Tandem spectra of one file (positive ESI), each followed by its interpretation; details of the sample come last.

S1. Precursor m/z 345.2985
strong (>30%): 225.2552 253.2520 [C17H33O+ loss of C3H8O3] 327.2878 [C20H39O3+ loss of H2O]
medium (5-30%): 95.0869 109.1032 137.1358 141.1638 [C10H21+] 235.2422 [C17H31+ loss of C3H10O4] 254.2527 328.2899
Assignment: Tentatively the lipid MG 17:0 (C20H40O4, [M+H]+). Estimated probability 0.69. Eluted at 7.5 min.

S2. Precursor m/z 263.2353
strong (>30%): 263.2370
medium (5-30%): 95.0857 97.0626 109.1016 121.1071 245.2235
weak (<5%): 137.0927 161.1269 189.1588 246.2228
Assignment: Ion formula C18H31O+; adduct and structure open. Eluted at 7.5 min.

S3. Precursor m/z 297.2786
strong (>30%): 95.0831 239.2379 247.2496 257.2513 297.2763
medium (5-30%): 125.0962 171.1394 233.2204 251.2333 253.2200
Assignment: Ion formula probably C19H37O2+. Some main peaks are unassigned, so the spectrum may be mixed. Eluted at 7.4 min.

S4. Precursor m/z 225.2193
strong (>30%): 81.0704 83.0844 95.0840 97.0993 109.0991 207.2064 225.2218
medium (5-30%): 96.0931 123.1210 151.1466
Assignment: Ion formula C15H29O+; adduct and structure open. A better scan would help confirm this. Eluted at 7.2 min.

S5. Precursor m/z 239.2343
strong (>30%): 95.0851 [C7H11+ loss of C9H20O] 97.1025 109.1026 191.1783 [C14H23+ loss of C2H8O] 221.2255 [C16H29+ loss of H2O]
medium (5-30%): 81.0695 [C6H9+ loss of C10H22O] 84.0938 137.1329 [C10H17+ loss of C6H14O] 209.1915 211.2108
Assignment: Ion C16H31O+, likely [M+H]+ of C16H30O; structure open. A better scan would help confirm this. Estimated probability 0.85. Eluted at 7.5 min.

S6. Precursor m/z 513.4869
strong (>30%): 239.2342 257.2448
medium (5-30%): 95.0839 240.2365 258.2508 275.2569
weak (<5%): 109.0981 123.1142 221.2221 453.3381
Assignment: Ion formula C32H65O4+; adduct and structure open. A better scan would help confirm this. Some main peaks are unassigned, so the spectrum may be mixed. Eluted at 7.6 min.

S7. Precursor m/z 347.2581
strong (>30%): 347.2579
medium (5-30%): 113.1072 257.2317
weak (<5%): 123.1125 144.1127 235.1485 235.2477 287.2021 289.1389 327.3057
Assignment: Ion formula probably C20H36NaO3+. Another ion of the same compound would help confirm this. Eluted at 7.6 min.

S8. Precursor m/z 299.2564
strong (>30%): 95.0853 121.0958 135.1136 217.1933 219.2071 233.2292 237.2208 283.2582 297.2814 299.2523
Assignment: Small ions: 95.0853 C7H11+. Eluted at 7.3 min.

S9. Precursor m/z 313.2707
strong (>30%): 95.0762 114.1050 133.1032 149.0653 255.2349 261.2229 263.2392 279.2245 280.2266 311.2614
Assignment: Ion formula C19H37O3+; adduct and structure open. A better scan would help confirm this. Eluted at 7.2 min.

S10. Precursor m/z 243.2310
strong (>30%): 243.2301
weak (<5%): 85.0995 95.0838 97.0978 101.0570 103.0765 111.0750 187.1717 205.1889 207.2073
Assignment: Ion formula C15H31O2+; adduct and structure open. Eluted at 7.3 min.

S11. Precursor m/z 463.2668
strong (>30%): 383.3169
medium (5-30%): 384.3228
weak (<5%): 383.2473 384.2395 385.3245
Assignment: Ion formula probably C21H44NaO7S+. A better scan would help confirm this. Eluted at 7.2 min.

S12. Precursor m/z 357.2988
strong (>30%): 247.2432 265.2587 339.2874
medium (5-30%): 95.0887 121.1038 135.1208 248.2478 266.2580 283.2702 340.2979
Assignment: Ion formula C21H41O4+; adduct and structure open. Eluted at 7.3 min.

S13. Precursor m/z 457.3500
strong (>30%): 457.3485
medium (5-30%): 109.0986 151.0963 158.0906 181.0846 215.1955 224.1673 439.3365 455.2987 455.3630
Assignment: Ion formula probably C24H50NaO6+. Another ion of the same compound would help confirm this. Eluted at 7.4 min.

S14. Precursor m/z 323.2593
strong (>30%): 277.2159 [C18H29O2+ loss of C2H6O]
medium (5-30%): 151.1057 153.0899 [C9H13O2+ loss of C11H22O] 179.1393 207.1381 [C13H19O2+ loss of C7H16O] 259.2111 277.2560 278.2173 321.2442 321.2874
Assignment: Ion C20H35O3+, likely [M+H]+ of C20H34O3; structure open. A better scan would help confirm this. Estimated probability 0.76. Eluted at 7.3 min.

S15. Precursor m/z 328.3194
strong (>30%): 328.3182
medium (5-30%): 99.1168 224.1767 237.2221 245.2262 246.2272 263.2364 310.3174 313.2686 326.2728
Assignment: Ion formula C20H42NO2+; adduct and structure open. A better scan would help confirm this. Eluted at 7.5 min.

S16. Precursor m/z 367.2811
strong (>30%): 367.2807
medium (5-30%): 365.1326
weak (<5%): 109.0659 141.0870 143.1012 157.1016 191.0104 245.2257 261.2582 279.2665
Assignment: Ion formula C20H40NaO4+; adduct and structure open. Another ion of the same compound would help confirm this. Eluted at 7.5 min.

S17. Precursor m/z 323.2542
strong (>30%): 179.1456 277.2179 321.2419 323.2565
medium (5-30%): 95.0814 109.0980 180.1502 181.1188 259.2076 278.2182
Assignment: Ion formula probably C18H36NaO3+. Another ion of the same compound would help confirm this. Eluted at 7.3 min.

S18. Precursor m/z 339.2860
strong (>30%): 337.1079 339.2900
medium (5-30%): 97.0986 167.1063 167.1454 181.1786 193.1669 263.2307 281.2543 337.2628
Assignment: Ion formula probably C21H39O3+. A better scan would help confirm this. Eluted at 7.4 min.

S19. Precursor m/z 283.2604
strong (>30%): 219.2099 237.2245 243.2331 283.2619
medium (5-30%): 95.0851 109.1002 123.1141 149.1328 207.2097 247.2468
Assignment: Ion formula C18H35O2+; adduct and structure open. A better scan would help confirm this. Eluted at 7.2 min.

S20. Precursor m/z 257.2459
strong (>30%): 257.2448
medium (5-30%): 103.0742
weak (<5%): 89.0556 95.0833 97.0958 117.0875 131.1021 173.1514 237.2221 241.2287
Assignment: Not annotated. Eluted at 7.6 min.

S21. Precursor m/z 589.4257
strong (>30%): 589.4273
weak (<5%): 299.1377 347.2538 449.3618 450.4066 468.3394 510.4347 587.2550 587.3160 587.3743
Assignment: Ion formula probably C30H62NaO9+. Another ion of the same compound would help confirm this. Eluted at 7.3 min.

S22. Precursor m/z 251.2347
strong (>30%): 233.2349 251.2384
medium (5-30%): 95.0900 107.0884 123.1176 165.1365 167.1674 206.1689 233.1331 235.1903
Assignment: Ion formula C17H31O+; adduct and structure open. A better scan would help confirm this. Some main peaks are unassigned, so the spectrum may be mixed. Eluted at 7.5 min.

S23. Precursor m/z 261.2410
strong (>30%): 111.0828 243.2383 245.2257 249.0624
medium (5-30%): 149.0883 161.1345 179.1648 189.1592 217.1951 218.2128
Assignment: Ion formula probably C15H33O3+. A better scan would help confirm this. Some main peaks are unassigned, so the spectrum may be mixed. Eluted at 7.3 min.

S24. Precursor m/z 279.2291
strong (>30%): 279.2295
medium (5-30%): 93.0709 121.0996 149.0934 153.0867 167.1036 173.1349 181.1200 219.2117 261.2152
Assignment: Ion formula C18H31O2+; adduct and structure open. A better scan would help confirm this. Eluted at 7.2 min.

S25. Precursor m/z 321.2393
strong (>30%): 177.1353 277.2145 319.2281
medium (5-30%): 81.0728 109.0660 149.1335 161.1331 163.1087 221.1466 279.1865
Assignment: Small ions: 149.1335 C11H17+. Eluted at 7.3 min.

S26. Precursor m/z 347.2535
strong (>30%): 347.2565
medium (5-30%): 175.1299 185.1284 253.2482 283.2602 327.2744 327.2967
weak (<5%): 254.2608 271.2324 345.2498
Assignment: Ion formula C20H36NaO3+; adduct and structure open. Another ion of the same compound would help confirm this. Eluted at 7.6 min.

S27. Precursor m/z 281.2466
strong (>30%): 245.2259 [C18H29+ loss of 2 H2O] 263.2377 [C18H31O+ loss of H2O] 281.2483 [C18H33O2+ precursor]
medium (5-30%): 97.0995 111.1148 125.1322 [C9H17+ loss of C9H16O2] 179.1804 [C13H23+ loss of C5H10O2] 193.1571 [C13H21O+ loss of C5H12O] 246.2288 264.2394
Assignment: Ion formula C18H33O2+; adduct and structure open. A better scan would help confirm this. Estimated probability 0.97. Eluted at 7.5 min.

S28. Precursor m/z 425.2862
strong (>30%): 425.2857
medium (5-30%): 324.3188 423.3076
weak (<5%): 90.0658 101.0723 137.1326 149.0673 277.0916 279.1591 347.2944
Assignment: Ion formula probably C22H42NaO6+. Another ion of the same compound would help confirm this. Eluted at 7.5 min.

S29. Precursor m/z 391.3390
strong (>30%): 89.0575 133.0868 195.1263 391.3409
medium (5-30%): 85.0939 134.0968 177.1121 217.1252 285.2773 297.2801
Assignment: Ion formula C22H47O5+; adduct and structure open. A better scan would help confirm this. Eluted at 7.4 min.

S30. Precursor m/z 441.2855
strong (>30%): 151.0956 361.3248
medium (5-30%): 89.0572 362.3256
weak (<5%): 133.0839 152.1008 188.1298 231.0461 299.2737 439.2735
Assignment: Ion formula probably C21H45O7S+. A better scan would help confirm this. Some main peaks are unassigned, so the spectrum may be mixed. Eluted at 7.2 min.

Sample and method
Organism or sample type: Homo sapiens
MS platform: maXis
Preparation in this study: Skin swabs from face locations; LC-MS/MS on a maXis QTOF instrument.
Treatment: Colgate facial cleanser
Material: facial skin swab
Time: day 1, 4 hours after first use
Dataset: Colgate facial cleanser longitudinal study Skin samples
